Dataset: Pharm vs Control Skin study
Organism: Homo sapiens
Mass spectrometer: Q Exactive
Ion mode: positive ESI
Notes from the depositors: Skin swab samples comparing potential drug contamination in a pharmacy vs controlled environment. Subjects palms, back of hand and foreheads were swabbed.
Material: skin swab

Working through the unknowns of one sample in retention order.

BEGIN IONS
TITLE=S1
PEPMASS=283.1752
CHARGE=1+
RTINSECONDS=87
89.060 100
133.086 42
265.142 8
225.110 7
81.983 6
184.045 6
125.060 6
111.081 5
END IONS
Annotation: Tentatively Hexaethylene glycol, OCCOCCOCCOCCOCCOCCO (C12H26O7, [M+H]+). Likely class: Organooxygen compounds. Confidence 0.65.
Peak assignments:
- 133.086 = C6H13O3+
- 125.060 = C7H9O2+
- 111.081 = C7H11O+
- 89.060 = C4H9O2+
Structure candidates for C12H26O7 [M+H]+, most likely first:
- Hexaethylene glycol, OCCOCCOCCOCCOCCOCCO (0.65)
- not listed (0.35)

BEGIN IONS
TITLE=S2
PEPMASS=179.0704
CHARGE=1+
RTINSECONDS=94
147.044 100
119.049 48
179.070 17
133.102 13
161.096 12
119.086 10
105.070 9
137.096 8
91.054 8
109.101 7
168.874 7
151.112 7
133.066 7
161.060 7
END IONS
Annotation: Tentatively Methyl 4-hydroxycinnamate, COC(=O)C=Cc1ccc(O)cc1 or a related isomer (C10H10O3, [M+H]+). Confidence 0.52.
Peak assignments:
- 179.070 = C10H11O3+ precursor
- 161.060 = C10H9O2+
- 147.044 = C9H7O2+
- 133.066 = C9H9O+
- 119.049 = C8H7O+
- 105.070 = C8H9+
- 91.054 = C7H7+
Structure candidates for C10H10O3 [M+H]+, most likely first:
- Methyl 4-hydroxycinnamate, COC(=O)C=Cc1ccc(O)cc1 (0.38)
- Coniferyl aldehyde, COc1cc(C=CC=O)ccc1O (0.07)
- not listed (0.55)

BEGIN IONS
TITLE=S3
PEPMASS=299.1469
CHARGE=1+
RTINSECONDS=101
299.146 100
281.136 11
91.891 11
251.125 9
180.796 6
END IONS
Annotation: Best ion formula, uncertain: C13H24NaO6+. Confidence 0.74.
Peak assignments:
- 299.146 = C13H24NaO6+ precursor
- 281.136 = C13H22NaO5+
- 251.125 = C12H20NaO4+

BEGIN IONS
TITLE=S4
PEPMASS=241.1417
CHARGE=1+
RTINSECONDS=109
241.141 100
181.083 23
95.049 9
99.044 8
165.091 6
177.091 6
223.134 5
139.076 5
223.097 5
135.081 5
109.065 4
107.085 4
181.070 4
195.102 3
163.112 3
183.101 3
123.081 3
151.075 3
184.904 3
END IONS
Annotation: Best ion formula, uncertain: C11H22NaO4+. A better scan would help confirm this. Confidence 0.74.
Peak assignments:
- 241.141 = C11H22NaO4+ precursor
- 181.083 = C8H14NaO3+
- 163.112 = C11H15O+
- 139.076 = C8H11O2+
- 135.081 = C9H11O+
- 123.081 = C8H11O+
- 109.065 = C7H9O+
- 107.085 = C8H11+
- 99.044 = C5H7O2+
- 95.049 = C6H7O+

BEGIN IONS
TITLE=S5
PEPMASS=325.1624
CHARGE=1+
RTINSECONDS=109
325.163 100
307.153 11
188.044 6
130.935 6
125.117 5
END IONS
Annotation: Best ion formula, uncertain: C15H26NaO6+. A better scan would help confirm this.

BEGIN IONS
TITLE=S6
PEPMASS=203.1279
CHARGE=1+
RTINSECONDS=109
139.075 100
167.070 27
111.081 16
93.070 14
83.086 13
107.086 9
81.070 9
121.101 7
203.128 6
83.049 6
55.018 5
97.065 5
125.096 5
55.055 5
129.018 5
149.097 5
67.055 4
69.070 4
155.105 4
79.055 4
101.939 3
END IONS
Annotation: Tentatively Sebacic acid, O=C(O)CCCCCCCCC(=O)O or a related isomer (C10H18O4, [M+H]+). Confidence 0.53.
Peak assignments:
- 203.128 = C10H19O4+ precursor
- 149.097 = C10H13O+
- 139.075 = C8H11O2+
- 125.096 = C8H13O+
- 121.101 = C9H13+
- 111.081 = C7H11O+
- 107.086 = C8H11+
- 97.065 = C6H9O+
- 93.070 = C7H9+
- 83.086 = C6H11+
- 83.049 = C5H7O+
- 81.070 = C6H9+
- 69.070 = C5H9+
- 67.055 = C5H7+
- 55.055 = C4H7+
- 55.018 = C3H3O+
Structure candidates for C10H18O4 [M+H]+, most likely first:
- Sebacic acid, O=C(O)CCCCCCCCC(=O)O (0.44)
- not listed (0.56)

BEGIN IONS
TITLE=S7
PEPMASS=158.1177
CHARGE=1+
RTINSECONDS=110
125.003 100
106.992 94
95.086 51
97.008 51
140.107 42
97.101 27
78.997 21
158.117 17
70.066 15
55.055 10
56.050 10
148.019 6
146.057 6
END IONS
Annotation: The ion is C8H16NO2+. Much of the strong signal is not assigned to this ion.

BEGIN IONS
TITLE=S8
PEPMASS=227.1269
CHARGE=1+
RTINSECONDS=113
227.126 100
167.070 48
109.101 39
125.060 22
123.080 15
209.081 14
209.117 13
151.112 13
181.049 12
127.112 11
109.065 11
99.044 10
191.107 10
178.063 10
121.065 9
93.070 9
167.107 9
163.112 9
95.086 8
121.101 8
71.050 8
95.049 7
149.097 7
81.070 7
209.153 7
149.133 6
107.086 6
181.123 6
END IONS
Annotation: Losses from the precursor: H2O to 209.117, C2H4O2 to 167.107, CH2O2 + H2O to 163.112, C5H8O4 to 95.086. Small ions: 167.107 C10H15O2+, 167.070 C9H11O3+, 163.112 C11H15O+, 151.112 C10H15O+, 149.133 C11H17+, 149.097 C10H13O+, 127.112 C8H15O+, 125.060 C7H9O2+, 123.080 C8H11O+, 121.101 C9H13+, 121.065 C8H9O+, 109.101 C8H13+, 109.065 C7H9O+, 107.086 C8H11+, 99.044 C5H7O2+, 95.086 C7H11+, 95.049 C6H7O+, 93.070 C7H9+, 81.070 C6H9+, 71.050 C4H7O+.

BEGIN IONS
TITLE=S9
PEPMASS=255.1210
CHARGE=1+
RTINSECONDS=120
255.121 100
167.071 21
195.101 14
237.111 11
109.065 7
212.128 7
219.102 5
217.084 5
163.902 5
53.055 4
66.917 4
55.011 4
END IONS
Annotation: Losses from the precursor: H2O to 237.111, C2H4O2 to 195.101. Small ions: 167.071 C9H11O3+.

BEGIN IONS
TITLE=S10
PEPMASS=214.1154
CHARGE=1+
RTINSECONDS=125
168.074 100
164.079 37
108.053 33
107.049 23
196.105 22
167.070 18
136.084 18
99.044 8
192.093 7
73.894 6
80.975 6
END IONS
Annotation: The ion is C11H17O4+. What was isolated is the M+1 isotope of that ion.

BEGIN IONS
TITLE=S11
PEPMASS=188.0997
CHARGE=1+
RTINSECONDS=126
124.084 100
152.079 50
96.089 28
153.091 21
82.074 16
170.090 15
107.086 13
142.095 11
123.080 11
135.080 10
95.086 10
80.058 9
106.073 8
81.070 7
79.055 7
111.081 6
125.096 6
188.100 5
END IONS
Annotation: The ion is C9H15O4+. What was isolated is the M+1 isotope of that ion.

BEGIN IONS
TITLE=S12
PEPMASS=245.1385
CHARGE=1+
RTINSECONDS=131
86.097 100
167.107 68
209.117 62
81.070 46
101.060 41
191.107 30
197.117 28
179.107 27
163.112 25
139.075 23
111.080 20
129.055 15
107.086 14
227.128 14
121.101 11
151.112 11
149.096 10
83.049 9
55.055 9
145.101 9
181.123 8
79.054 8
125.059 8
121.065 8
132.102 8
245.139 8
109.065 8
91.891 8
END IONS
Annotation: Losses from the precursor: H2O to 227.128, 2 H2O to 209.117, 3 H2O to 191.107. Small ions: 167.107 C10H15O2+, 151.112 C10H15O+, 129.055 C6H9O3+, 125.059 C7H9O2+, 121.101 C9H13+, 111.080 C7H11O+, 109.065 C7H9O+, 107.086 C8H11+, 101.060 C5H9O2+, 86.097 C5H12N+, 83.049 C5H7O+, 81.070 C6H9+, 79.054 C6H7+.

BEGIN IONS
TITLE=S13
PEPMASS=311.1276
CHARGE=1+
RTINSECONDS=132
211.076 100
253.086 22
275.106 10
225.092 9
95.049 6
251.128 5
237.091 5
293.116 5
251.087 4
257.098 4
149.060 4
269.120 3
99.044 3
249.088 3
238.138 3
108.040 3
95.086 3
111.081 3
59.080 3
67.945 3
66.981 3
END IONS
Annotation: Likely formula C19H18O4 ([M+H]+, ion C19H19O4+). Confidence 0.79.
Peak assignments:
- 275.106 = C19H15O2+
- 253.086 = C16H13O3+
- 237.091 = C16H13O2+
- 225.092 = C15H13O2+
- 211.076 = C14H11O2+
- 95.049 = C6H7O+
Structure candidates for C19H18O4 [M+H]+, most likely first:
- O=C1CCc2ccc(O)c(c2)-c2cc(ccc2O)CCC(=O)C1 (in silico) (0.11)
- O=C1C=CC(O)Cc2ccc(O)c(c2)-c2cc(ccc2O)CC1 (0.06)
- not listed (0.83)

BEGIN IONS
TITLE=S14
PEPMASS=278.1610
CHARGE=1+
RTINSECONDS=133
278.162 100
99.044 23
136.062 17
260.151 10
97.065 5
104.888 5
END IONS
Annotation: Tentative formulas, best first: C13H20N5O2+ (87% of fragment height). The first would be C13H19N5O2 as [M+H]+. If C13H20N5O2+: assigned ions: 260.151 C13H18N5O+, 136.062 C5H6N5+, 99.044 C5H7O2+, 97.065 C6H9O+. Losses from the precursor: H2O to 260.151.

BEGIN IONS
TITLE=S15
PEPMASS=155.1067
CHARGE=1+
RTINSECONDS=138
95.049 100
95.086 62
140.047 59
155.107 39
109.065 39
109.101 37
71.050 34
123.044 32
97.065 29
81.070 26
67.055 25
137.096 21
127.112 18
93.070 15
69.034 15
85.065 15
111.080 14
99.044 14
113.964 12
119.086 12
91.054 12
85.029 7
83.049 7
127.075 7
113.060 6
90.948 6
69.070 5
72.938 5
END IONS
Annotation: Likely formula C9H14O2 ([M+H]+, ion C9H15O2+). Confidence 0.82.
Peak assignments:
- 155.107 = C9H15O2+ precursor
- 137.096 = C9H13O+
- 127.112 = C8H15O+
- 127.075 = C7H11O2+
- 119.086 = C9H11+
- 113.060 = C6H9O2+
- 111.080 = C7H11O+
- 109.101 = C8H13+
- 109.065 = C7H9O+
- 99.044 = C5H7O2+
- 97.065 = C6H9O+
- 95.086 = C7H11+
- 95.049 = C6H7O+
- 93.070 = C7H9+
- 91.054 = C7H7+
- 85.065 = C5H9O+
- 85.029 = C4H5O2+
- 83.049 = C5H7O+
- 81.070 = C6H9+
- 71.050 = C4H7O+
- 69.070 = C5H9+
- 69.034 = C4H5O+
- 67.055 = C5H7+

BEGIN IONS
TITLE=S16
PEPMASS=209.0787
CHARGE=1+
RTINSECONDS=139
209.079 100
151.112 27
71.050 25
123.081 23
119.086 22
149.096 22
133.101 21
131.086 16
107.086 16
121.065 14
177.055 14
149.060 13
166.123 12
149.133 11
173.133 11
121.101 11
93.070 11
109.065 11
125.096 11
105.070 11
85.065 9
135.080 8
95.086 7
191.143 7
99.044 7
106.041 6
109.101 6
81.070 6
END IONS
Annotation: Likely formula C9H14O4 ([M+Na]+, ion C9H14NaO4+). This ion alone may not settle the call. Confidence 0.84.
Peak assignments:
- 209.079 = C9H14NaO4+ precursor
- 149.060 = C9H9O2+
- 135.080 = C9H11O+
- 125.096 = C8H13O+
- 123.081 = C8H11O+
- 121.065 = C8H9O+
- 109.065 = C7H9O+
- 107.086 = C8H11+
- 106.041 = C7H6O+•
- 105.070 = C8H9+
- 99.044 = C5H7O2+
- 95.086 = C7H11+
- 93.070 = C7H9+
- 85.065 = C5H9O+
- 81.070 = C6H9+
- 71.050 = C4H7O+

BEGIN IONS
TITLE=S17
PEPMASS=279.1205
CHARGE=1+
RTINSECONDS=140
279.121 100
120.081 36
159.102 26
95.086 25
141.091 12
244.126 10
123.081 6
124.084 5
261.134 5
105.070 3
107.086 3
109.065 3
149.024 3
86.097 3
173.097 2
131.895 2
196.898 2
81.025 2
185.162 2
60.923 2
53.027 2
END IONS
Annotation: Small ions: 159.102 C8H15O3+, 141.091 C8H13O2+, 123.081 C8H11O+, 120.081 C8H10N+, 109.065 C7H9O+, 107.086 C8H11+, 105.070 C8H9+, 95.086 C7H11+, 86.097 C5H12N+.

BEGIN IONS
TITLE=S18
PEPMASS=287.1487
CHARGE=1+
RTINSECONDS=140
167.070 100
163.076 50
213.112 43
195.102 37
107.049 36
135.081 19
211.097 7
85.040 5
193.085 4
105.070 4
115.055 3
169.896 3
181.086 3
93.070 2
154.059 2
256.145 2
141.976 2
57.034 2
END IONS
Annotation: Tentatively COc1cc(CCCO)cc(OC)c1OC(CO)CO (C14H22O6, [M+H]+). Likely class: Benzene and substituted derivatives. Confidence 0.68.
Peak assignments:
- 213.112 = C11H17O4+
- 211.097 = C11H15O4+
- 195.102 = C11H15O3+
- 193.085 = C11H13O3+
- 167.070 = C9H11O3+
- 135.081 = C9H11O+
- 107.049 = C7H7O+
Structure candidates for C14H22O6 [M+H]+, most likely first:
- COc1cc(CCCO)cc(OC)c1OC(CO)CO (0.68)
- not listed (0.32)

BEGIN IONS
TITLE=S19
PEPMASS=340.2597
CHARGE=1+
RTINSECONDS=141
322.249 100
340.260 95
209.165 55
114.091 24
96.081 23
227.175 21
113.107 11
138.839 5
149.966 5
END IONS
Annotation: [M+H]+ of C18H33N3O3, probably O=C1CCCCCNC(=O)CCCCCNC(=O)CCCCCN1. Likely class: Lactams. Confidence 0.74.
Peak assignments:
- 340.260 = C18H34N3O3+ precursor
- 322.249 = C18H32N3O2+
- 227.175 = C12H23N2O2+
- 209.165 = C12H21N2O+
- 114.091 = C6H12NO+
- 113.107 = C6H13N2+
- 96.081 = C6H10N+
Structure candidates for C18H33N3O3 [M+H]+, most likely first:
- O=C1CCCCCNC(=O)CCCCCNC(=O)CCCCCN1 (0.74)
- not listed (0.26)
